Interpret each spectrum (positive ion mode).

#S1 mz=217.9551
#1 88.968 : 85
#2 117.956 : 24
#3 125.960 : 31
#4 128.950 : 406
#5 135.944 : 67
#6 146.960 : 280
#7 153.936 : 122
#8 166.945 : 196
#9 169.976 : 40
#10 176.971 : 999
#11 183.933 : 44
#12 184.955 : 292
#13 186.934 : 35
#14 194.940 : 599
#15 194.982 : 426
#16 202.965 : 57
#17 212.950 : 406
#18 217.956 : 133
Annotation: Likely inorganic or metal-containing ion. Eluted at 1.0 min.

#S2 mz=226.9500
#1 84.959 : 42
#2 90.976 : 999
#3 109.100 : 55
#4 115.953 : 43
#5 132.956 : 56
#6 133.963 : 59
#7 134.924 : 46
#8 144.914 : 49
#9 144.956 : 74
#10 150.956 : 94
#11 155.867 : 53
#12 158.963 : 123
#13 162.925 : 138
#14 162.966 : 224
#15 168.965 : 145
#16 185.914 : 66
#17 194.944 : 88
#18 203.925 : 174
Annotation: Likely inorganic or metal-containing ion. Eluted at 0.7 min.

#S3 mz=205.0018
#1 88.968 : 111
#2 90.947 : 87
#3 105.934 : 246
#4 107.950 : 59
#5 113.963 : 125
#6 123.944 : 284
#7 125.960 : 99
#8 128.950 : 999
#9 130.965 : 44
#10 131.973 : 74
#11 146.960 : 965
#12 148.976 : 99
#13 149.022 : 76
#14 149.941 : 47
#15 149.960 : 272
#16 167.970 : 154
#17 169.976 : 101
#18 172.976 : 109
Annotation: Likely inorganic or metal-containing ion. Eluted at 0.8 min.

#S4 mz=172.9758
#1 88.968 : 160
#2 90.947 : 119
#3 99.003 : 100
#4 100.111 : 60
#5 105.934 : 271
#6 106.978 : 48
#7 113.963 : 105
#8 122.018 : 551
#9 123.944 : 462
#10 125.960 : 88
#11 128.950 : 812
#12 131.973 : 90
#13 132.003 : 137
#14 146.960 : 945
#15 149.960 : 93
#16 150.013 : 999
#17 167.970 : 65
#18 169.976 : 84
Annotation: Likely inorganic or metal-containing ion. Eluted at 0.7 min.

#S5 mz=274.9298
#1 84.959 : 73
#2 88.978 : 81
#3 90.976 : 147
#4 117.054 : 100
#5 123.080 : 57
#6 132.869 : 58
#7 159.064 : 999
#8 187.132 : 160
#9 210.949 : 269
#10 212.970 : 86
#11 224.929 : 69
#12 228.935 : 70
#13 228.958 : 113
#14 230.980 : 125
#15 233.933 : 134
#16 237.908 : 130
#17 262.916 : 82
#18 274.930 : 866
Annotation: Likely inorganic or metal-containing ion. Eluted at 0.6 min.

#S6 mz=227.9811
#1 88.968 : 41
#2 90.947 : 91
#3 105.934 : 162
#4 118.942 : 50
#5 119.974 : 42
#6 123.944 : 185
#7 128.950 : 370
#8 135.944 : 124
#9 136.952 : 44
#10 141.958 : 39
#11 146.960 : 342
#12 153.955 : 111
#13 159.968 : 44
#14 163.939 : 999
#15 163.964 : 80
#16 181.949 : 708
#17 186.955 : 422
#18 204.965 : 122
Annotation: Likely inorganic or metal-containing ion. Eluted at 2.8 min.

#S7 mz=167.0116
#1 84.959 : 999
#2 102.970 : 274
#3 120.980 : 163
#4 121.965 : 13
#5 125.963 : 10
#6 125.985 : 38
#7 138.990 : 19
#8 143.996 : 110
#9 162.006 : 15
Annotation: Likely inorganic or metal-containing ion. Eluted at 0.5 min.

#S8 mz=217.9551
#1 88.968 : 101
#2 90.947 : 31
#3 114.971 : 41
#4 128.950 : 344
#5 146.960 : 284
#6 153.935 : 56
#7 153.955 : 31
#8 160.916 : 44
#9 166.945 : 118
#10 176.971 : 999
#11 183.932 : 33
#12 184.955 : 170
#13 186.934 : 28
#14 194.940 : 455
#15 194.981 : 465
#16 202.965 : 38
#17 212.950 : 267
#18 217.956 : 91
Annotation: Likely inorganic or metal-containing ion. Eluted at 2.5 min.

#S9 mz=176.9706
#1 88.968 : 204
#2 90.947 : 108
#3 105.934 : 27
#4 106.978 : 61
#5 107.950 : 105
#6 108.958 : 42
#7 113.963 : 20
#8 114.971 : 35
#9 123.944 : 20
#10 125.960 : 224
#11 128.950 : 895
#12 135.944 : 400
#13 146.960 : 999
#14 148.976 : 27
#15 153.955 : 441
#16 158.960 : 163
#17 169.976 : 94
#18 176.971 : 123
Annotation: Likely inorganic or metal-containing ion. Eluted at 2.8 min.

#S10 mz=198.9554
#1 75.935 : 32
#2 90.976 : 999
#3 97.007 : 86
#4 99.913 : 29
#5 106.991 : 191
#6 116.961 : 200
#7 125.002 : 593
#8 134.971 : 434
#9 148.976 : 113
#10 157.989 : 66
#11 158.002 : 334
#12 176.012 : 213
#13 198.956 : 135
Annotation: Likely inorganic or metal-containing ion. Eluted at 0.6 min.

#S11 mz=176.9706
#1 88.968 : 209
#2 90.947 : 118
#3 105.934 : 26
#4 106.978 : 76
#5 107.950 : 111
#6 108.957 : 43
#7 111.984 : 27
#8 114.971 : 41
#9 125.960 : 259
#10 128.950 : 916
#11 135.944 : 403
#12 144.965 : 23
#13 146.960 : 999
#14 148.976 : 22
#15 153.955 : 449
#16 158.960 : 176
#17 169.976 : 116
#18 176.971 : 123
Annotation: Likely inorganic or metal-containing ion. Eluted at 3.1 min.

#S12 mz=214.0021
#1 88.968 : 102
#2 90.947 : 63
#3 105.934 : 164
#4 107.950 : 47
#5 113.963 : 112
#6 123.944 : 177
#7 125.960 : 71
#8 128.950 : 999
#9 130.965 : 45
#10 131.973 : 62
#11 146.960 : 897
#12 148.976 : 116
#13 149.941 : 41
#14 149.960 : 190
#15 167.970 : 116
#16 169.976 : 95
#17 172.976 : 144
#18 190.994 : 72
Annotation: Likely inorganic or metal-containing ion. Eluted at 0.7 min.

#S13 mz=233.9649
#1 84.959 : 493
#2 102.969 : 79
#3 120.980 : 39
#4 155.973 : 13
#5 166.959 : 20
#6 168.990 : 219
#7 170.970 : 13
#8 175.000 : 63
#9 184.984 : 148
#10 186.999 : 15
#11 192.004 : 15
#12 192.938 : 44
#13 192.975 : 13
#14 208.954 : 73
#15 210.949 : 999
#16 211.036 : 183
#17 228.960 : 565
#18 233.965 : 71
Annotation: Likely inorganic or metal-containing ion. Eluted at 0.5 min.

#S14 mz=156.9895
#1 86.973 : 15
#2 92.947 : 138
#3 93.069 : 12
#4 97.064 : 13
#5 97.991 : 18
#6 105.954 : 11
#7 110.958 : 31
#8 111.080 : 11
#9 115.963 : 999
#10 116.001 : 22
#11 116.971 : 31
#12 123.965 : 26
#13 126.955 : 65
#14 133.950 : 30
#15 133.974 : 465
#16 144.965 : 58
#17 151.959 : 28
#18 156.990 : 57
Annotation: Likely inorganic or metal-containing ion. Eluted at 0.5 min.

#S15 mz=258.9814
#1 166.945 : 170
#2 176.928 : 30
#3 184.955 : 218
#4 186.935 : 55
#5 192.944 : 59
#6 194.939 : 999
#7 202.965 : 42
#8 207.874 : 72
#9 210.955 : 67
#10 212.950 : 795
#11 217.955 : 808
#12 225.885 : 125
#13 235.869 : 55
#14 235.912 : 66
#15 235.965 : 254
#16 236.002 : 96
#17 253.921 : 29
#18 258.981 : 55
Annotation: Likely inorganic or metal-containing ion. Eluted at 2.7 min.

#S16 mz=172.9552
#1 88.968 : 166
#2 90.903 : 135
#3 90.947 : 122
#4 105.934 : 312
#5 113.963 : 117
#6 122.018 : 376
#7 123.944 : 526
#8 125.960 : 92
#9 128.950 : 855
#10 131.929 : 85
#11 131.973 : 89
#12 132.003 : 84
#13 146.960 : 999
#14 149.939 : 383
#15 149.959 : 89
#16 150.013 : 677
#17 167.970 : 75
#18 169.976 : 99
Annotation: Likely inorganic or metal-containing ion. Eluted at 0.7 min.

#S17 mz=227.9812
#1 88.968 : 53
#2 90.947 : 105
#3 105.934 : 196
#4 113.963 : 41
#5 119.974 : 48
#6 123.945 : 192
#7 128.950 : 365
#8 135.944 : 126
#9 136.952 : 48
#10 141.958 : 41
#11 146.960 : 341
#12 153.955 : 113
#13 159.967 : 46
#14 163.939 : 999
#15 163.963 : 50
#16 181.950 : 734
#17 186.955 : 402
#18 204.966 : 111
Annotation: Likely inorganic or metal-containing ion. Eluted at 1.5 min.

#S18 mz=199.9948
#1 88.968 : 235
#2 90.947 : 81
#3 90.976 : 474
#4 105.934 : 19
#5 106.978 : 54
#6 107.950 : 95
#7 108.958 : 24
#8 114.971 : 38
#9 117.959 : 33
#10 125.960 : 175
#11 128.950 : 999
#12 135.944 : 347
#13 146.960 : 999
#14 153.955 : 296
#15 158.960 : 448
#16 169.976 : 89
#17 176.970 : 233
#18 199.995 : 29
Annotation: Likely inorganic or metal-containing ion. Eluted at 0.6 min.

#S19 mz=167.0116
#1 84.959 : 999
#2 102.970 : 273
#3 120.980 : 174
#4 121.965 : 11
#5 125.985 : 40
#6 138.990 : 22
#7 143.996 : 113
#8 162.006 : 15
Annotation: Likely inorganic or metal-containing ion. Eluted at 1.7 min.

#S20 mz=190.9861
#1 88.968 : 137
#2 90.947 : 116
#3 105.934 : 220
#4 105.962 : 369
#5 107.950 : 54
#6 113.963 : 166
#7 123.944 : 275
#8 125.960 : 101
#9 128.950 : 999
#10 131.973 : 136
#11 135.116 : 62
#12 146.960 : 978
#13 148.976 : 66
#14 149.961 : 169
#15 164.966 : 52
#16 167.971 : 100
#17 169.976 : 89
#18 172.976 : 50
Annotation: Likely inorganic or metal-containing ion. Eluted at 0.7 min.

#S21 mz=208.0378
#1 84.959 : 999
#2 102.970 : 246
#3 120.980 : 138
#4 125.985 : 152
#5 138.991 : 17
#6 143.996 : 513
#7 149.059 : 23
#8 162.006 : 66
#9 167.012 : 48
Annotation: Reads as calcium adduct ion (CaC7H10N3O2+). Eluted at 2.7 min.

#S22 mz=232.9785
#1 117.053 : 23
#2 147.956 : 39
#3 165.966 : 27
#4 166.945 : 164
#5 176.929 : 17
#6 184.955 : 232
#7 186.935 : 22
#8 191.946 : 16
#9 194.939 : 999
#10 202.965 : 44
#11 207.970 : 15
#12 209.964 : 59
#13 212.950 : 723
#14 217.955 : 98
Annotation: Likely inorganic or metal-containing ion. Eluted at 1.0 min.

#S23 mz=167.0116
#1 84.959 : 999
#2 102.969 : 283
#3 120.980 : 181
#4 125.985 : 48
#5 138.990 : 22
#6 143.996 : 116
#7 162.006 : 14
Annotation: Likely inorganic or metal-containing ion. Eluted at 3.0 min.

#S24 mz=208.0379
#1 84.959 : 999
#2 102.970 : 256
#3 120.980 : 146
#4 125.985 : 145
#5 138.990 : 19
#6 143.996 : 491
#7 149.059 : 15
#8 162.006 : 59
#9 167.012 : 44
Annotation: Reads as calcium adduct ion (CaC7H10N3O2+). Eluted at 3.1 min.

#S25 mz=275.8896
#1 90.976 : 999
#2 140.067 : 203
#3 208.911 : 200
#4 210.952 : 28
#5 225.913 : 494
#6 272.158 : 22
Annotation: Likely inorganic or metal-containing ion. Eluted at 0.6 min.

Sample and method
Instrument: Q Exactive
Study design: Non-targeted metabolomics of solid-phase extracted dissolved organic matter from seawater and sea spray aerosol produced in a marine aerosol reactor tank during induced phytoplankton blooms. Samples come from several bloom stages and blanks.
This injection: run type: blank
Title: IIN - MART2018 Sea Spray Aerosol
Keywords: Aerosol, DOM, Sea Spray Aerosol, Non-targted metabolomics
